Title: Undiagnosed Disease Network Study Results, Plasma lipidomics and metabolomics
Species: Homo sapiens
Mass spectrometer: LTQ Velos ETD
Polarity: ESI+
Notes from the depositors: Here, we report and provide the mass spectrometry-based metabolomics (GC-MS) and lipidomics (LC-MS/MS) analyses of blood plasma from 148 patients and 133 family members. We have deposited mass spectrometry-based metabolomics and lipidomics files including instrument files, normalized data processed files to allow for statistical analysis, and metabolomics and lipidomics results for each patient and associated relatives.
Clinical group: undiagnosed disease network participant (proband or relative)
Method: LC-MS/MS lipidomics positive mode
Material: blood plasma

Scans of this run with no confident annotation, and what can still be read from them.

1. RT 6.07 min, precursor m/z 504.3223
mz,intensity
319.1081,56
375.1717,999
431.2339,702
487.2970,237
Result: Neutral losses: NH3 to 487.2970. Ion formula probably C29H47NO4P+. Estimated probability 0.59.
Candidates for C29H43O4P [M+NH4]+, with the chance of each: CC(C)(C)c1cc2c(c(C(C)(C)C)c1)OP(=O)(O)Oc1c(cc(C(C)(C)C)cc1C(C)(C)C)C2: 0.47; none of these: 0.53

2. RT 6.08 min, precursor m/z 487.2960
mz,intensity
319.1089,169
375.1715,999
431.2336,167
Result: Neutral losses: C4H8 to 431.2336. Tentatively CC(C)(C)c1cc2c(c(C(C)(C)C)c1)OP(=O)(O)Oc1c(cc(C(C)(C)C)cc1C(C)(C)C)C2 (C29H43O4P, [M+H]+). Likely class: Organic phosphoric acids and derivatives. Estimated probability 0.53.
Candidates for C29H43O4P [M+H]+, with the chance of each: CC(C)(C)c1cc2c(c(C(C)(C)C)c1)OP(=O)(O)Oc1c(cc(C(C)(C)C)cc1C(C)(C)C)C2: 0.53; CC(C)(C)c1ccc2c(C(C)(C)C)c1Cc1c(C(C)(C)C)ccc(c1C(C)(C)C)OP(=O)(O)O2: 0.04; COP1(=O)Oc2c(cc(C(C)(C)C)cc2C(C)(C)C)-c2cc(C(C)(C)C)cc(C(C)(C)C)c2O1: 0.04; CC(C)(C)c1cc2c(c(C(C)(C)C)c1)Cc1c(cc(C(C)(C)C)cc1C(C)(C)C)OP(=O)(O)O2: 0.04; none of these: 0.35

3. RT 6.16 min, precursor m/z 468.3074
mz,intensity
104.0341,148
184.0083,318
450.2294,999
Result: Ion formula probably C22H47NO7P+. This scan alone may not settle the call. Some main peaks are unassigned, so the spectrum may be mixed.

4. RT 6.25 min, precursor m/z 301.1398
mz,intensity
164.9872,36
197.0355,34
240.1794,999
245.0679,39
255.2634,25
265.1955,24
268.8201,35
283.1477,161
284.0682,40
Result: Ion formula C16H22NaO4+; adduct and structure open. Another ion of the same compound would help confirm this.

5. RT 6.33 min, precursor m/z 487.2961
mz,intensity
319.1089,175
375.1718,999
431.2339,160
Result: Neutral losses: C4H8 to 431.2339. Tentatively CC(C)(C)c1cc2c(c(C(C)(C)C)c1)OP(=O)(O)Oc1c(cc(C(C)(C)C)cc1C(C)(C)C)C2 (C29H43O4P, [M+H]+). Likely class: Organic phosphoric acids and derivatives. Estimated probability 0.54.
Candidates for C29H43O4P [M+H]+, with the chance of each: CC(C)(C)c1cc2c(c(C(C)(C)C)c1)OP(=O)(O)Oc1c(cc(C(C)(C)C)cc1C(C)(C)C)C2: 0.54; CC(C)(C)c1ccc2c(C(C)(C)C)c1Cc1c(C(C)(C)C)ccc(c1C(C)(C)C)OP(=O)(O)O2: 0.04; COP1(=O)Oc2c(cc(C(C)(C)C)cc2C(C)(C)C)-c2cc(C(C)(C)C)cc(C(C)(C)C)c2O1: 0.04; CC(C)(C)c1cc2c(c(C(C)(C)C)c1)Cc1c(cc(C(C)(C)C)cc1C(C)(C)C)OP(=O)(O)O2: 0.04; none of these: 0.34

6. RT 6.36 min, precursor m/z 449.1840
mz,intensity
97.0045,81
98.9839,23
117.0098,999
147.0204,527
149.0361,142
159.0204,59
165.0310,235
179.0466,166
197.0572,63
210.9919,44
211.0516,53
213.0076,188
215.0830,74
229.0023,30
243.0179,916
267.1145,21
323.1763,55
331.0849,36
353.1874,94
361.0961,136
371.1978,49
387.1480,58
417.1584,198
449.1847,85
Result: Neutral losses: CH4O to 417.1584. Ion formula probably C20H35O7P2+. Estimated probability 0.58.

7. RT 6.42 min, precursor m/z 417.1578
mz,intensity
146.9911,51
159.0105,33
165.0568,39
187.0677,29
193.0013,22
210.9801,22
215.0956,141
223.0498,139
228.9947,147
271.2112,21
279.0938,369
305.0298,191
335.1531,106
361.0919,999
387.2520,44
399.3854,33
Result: Ion formula probably C19H31O6P2+. This scan alone may not settle the call. Some main peaks are unassigned, so the spectrum may be mixed.

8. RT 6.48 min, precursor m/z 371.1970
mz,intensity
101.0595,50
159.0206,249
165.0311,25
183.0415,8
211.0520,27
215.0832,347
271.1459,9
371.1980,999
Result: Reads as metal adduct ion. Estimated probability 0.51.

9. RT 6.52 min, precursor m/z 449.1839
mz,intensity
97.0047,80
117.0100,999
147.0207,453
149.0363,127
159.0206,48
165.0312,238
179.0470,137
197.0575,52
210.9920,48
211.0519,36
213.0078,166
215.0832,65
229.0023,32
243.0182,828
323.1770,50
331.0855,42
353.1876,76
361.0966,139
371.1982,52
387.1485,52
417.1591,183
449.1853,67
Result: Neutral losses: CH4O to 417.1591. Ion formula probably C20H35O7P2+. Estimated probability 0.58.

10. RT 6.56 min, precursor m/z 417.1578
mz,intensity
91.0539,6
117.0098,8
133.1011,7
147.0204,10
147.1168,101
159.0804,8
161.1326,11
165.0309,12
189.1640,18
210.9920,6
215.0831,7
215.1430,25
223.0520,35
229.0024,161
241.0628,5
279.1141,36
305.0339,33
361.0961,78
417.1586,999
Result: Neutral losses: C4H8 to 361.0961. [M+H]+ of C19H30O6P2; a weak lead is CC(C)(C)c1ccc(OP2OCC3(COP(O)OC3)CO2)c(C(C)(C)C)c1 or something close to it. Estimated probability 0.51.
Candidates for C19H30O6P2 [M+H]+, with the chance of each: CC(C)(C)c1ccc(OP2OCC3(COP(O)OC3)CO2)c(C(C)(C)C)c1: 0.35; none of these: 0.65

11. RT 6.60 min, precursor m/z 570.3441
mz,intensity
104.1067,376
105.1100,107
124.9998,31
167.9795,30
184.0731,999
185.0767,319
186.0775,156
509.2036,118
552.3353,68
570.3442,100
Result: Likely the lipid LPC 22:6 (C30H50NO7P, [M+H]+). The selected precursor is its M+2 isotope peak. Estimated probability 0.77.

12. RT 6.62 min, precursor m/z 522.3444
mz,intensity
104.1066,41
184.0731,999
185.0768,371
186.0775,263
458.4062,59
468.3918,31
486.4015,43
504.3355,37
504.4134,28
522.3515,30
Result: Tentatively the lipid LPC 18:2 (C26H50NO7P, [M+H]+). The selected precursor is its M+2 isotope peak. Estimated probability 0.54.

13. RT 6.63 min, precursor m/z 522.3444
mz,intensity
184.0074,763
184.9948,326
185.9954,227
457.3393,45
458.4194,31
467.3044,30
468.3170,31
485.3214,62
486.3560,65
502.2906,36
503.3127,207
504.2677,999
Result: Ion formula probably C26H51NO7P+. The selected precursor is its M+2 isotope peak.

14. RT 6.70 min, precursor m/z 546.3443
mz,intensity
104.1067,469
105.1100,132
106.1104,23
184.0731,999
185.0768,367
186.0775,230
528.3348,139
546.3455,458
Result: Neutral losses: H2O to 528.3348. Fragments with one fitting formula: 104.1067 C5H14NO+. Commonly read as 104.1067 (choline), though other structures fit.

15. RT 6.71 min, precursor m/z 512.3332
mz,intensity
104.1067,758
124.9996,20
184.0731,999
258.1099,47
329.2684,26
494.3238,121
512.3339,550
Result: Neutral losses: H2O to 494.3238. Tentatively the lipid LPC 16:0;O (C24H50NO8P, [M+H]+). Estimated probability 0.99.

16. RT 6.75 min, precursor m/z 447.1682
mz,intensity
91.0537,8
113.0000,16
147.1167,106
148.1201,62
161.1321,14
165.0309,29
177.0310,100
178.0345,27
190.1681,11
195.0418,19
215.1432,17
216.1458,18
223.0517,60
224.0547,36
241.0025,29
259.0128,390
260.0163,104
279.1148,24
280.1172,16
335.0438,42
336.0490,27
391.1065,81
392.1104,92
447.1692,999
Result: Neutral losses: C4H8 to 391.1065. Fragments with one fitting formula: 147.1167 C11H15+.
